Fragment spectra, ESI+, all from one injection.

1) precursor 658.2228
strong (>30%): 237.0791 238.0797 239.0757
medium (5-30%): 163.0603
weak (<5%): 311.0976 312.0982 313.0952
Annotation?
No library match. Formula candidates: C34H37NNaO11+, score 0.12. Observed at 974 s.

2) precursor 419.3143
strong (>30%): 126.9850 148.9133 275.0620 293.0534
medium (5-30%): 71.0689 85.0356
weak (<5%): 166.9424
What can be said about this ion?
Best ion formula, uncertain: C26H43O4+. A better scan would help confirm this. Much of the strong signal is not assigned to this ion. Observed at 995 s.

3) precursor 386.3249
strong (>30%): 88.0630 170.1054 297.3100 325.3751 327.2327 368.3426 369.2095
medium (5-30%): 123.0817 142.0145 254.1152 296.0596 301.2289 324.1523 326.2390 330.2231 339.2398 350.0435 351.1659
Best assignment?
Best ion formula, uncertain: C22H44NO4+. Observed at 584 s.

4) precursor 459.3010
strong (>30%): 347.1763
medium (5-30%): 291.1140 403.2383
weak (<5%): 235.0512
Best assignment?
Peaks explained: 403.2383 C24H36O3P+, 347.1763 C20H28O3P+, 291.1140 C16H20O3P+. Best ion formula, uncertain: C28H44O3P+. Class: Benzene and substituted derivatives. Observed at 762 s.
Structure candidates for C28H43O3P [M+H]+, most likely first: bis(2,4-ditert-butylphenyl) hydrogen phosphite, CC(C)(C)c1ccc(OP(O)Oc2ccc(C(C)(C)C)cc2C(C)(C)C)c(C(C)(C)C)c1, p=45% | something else, p=55%

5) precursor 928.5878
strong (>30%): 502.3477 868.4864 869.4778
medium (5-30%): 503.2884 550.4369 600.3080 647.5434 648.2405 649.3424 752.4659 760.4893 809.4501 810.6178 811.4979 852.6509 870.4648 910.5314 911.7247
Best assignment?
Main product ions: 752.4659 C37H71NO12P+, 647.5434 C37H75O8+, 550.4369 C33H61NO3P+. Best ion formula, uncertain: C49H87NO13P+. Much of the strong signal is not assigned to this ion. Observed at 988 s.

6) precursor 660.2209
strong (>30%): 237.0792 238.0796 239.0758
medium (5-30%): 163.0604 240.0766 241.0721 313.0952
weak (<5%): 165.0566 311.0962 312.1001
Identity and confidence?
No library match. No formula scored well. Observed at 979 s.

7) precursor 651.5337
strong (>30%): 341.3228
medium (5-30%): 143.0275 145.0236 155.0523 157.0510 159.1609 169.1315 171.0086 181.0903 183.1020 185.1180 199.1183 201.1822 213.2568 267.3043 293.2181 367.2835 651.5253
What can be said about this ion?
Composition C43H71O4+; not identified further. A better scan would help confirm this. Observed at 985 s.

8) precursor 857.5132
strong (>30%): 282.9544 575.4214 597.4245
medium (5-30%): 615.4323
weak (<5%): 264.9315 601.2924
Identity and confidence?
Best ion formula, uncertain: C43H79NaO13P+. A better scan would help confirm this. Observed at 899 s.

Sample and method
Organism or sample type: Homo sapiens
MS platform: LTQ Velos ETD
Material: blood plasma
Method: LC-MS/MS lipidomics positive mode
Clinical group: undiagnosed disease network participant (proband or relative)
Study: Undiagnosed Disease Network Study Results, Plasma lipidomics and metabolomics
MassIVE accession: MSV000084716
